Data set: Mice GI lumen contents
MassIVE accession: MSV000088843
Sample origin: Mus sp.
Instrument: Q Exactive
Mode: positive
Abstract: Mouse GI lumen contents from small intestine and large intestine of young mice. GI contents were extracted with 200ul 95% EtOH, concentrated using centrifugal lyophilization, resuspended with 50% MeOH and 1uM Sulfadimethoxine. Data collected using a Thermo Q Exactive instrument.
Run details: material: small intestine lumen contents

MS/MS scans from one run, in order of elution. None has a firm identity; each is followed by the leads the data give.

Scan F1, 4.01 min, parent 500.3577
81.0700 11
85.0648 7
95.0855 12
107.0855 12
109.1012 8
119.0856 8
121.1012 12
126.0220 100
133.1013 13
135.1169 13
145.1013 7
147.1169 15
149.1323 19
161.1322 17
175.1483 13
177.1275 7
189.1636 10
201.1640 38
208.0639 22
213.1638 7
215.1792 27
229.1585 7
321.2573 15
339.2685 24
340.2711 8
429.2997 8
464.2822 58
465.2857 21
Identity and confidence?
Ion C27H50NO7+, likely [M+NH4]+ of C27H46O7; structure open. This scan alone may not settle the call.
Peak assignments: 81.0700 = C6H9+; 85.0648 = C5H9O+; 95.0855 = C7H11+; 107.0855 = C8H11+; 109.1012 = C8H13+; 119.0856 = C9H11+; 121.1012 = C9H13+; 133.1013 = C10H13+; 135.1169 = C10H15+; 145.1013 = C11H13+; 147.1169 = C11H15+; 149.1323 = C11H17+; 161.1322 = C12H17+; 175.1483 = C13H19+; 177.1275 = C12H17O+; 189.1636 = C14H21+; 201.1640 = C15H21+; 213.1638 = C16H21+; 215.1792 = C16H23+; 229.1585 = C16H21O+; 321.2573 = C24H33+ loss of C3H17NO7; 339.2685 = C24H35O+ loss of C3H15NO6; 429.2997 = C27H41O4+ loss of H9NO3

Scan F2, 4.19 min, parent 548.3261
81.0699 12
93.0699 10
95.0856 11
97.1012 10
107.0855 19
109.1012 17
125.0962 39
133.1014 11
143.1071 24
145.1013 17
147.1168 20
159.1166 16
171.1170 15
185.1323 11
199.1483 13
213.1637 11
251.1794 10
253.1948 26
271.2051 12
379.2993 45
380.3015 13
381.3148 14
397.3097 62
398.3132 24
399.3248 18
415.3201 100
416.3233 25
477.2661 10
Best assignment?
Tentative composition C27H50NO8S+. This scan alone may not settle the call.

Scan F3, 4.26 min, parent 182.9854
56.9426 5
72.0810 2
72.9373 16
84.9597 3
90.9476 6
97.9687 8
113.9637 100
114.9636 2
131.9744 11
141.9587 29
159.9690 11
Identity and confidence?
Likely inorganic or metal-containing ion.

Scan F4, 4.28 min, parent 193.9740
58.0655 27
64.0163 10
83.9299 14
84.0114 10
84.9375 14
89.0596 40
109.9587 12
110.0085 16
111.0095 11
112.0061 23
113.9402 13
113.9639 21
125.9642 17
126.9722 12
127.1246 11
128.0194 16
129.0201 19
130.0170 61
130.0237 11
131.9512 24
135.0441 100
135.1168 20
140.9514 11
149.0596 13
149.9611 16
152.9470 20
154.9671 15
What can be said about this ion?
No confident formula. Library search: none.

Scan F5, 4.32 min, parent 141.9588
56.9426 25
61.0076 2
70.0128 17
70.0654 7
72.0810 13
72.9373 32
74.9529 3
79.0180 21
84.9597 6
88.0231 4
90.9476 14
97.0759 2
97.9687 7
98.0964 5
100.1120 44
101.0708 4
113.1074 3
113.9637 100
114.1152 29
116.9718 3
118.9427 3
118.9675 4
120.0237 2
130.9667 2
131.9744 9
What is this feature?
Likely inorganic or metal-containing ion.

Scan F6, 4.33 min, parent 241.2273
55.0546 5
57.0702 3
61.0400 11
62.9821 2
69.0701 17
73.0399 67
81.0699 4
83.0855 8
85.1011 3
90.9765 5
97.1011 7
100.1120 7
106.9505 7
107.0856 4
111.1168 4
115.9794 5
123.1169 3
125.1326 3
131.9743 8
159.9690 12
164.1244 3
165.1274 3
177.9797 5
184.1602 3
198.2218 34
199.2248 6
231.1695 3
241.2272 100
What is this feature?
Ion C14H29N2O+, likely [M+H]+ of C14H28N2O; structure open.
Peak assignments: 55.0546 = C4H7+ loss of C10H22N2O; 57.0702 = C4H9+ loss of C10H20N2O; 69.0701 = C5H9+ loss of C9H20N2O; 73.0399 = C2H5N2O+ loss of C12H24; 81.0699 = C6H9+ loss of C8H20N2O; 83.0855 = C6H11+ loss of C8H18N2O; 85.1011 = C6H13+ loss of C8H16N2O; 97.1011 = C7H13+ loss of C7H16N2O; 100.1120 = C6H14N+ loss of C8H15NO; 107.0856 = C8H11+ loss of C6H18N2O; 111.1168 = C8H15+ loss of C6H14N2O; 123.1169 = C9H15+ loss of C5H14N2O; 125.1326 = C9H17+ loss of C5H12N2O; 198.2218 = C13H28N+ loss of HNCO; 241.2272 = C14H29N2O+ (precursor)
Possible structures for C14H28N2O [M+H]+ (probability): 5,5-dipentyl-1,3-diazinan-2-one, CCCCCC1(CCCCC)CNC(=O)NC1 0.08; 4-undecylimidazolidin-2-one, CCCCCCCCCCCC1CNC(=O)N1 0.08; something else 0.84

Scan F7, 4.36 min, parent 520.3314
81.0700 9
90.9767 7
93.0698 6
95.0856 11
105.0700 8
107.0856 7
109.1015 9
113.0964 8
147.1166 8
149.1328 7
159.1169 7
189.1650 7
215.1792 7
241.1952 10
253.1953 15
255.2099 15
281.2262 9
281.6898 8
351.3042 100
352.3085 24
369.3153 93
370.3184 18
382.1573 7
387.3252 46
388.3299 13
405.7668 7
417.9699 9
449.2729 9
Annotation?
Ion C26H50NO7S+, likely [M+NH4]+ of C26H46O7S; structure open.

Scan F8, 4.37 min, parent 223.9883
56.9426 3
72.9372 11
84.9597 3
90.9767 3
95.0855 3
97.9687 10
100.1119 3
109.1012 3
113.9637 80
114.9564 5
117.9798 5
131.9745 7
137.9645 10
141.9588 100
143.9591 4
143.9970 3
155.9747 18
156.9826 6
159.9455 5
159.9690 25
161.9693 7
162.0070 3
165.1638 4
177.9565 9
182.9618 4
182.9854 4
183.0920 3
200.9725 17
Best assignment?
Likely inorganic or metal-containing ion.
